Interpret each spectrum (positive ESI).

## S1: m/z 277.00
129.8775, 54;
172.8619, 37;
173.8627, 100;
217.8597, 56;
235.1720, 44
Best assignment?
Likely inorganic or metal-containing ion. A better scan would help confirm this. Observed at 6.9 min.

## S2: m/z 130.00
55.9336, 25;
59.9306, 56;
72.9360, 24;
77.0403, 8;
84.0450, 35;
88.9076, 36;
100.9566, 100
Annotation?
Likely inorganic or metal-containing ion. A better scan would help confirm this. Observed at 6.9 min.

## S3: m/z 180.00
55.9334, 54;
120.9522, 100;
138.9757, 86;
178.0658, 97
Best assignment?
Likely inorganic or metal-containing ion. A better scan would help confirm this. Observed at 6.9 min.

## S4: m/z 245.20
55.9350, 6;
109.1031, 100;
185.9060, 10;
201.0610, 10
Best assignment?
Likely inorganic or metal-containing ion. A better scan would help confirm this. Observed at 6.9 min.

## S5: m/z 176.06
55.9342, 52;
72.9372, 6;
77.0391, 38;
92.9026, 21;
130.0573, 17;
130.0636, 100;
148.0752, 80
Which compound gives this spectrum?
Likely inorganic or metal-containing ion. A better scan would help confirm this. Observed at 7.0 min.

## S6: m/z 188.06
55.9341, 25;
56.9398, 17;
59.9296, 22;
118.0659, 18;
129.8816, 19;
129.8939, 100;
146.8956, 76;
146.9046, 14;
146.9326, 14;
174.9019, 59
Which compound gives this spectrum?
Likely inorganic or metal-containing ion. Observed at 7.0 min.

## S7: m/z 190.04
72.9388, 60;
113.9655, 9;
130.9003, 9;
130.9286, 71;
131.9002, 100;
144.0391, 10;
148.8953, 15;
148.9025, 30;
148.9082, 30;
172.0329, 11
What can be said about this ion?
Likely inorganic or metal-containing ion. A better scan would help confirm this. Observed at 7.0 min.

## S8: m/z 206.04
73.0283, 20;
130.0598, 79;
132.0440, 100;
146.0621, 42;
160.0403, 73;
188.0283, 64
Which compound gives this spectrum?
Likely inorganic or metal-containing ion. A better scan would help confirm this. Observed at 7.0 min.

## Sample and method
Mass spectrometer: ABI Sciex 5600 TripleTOF
Run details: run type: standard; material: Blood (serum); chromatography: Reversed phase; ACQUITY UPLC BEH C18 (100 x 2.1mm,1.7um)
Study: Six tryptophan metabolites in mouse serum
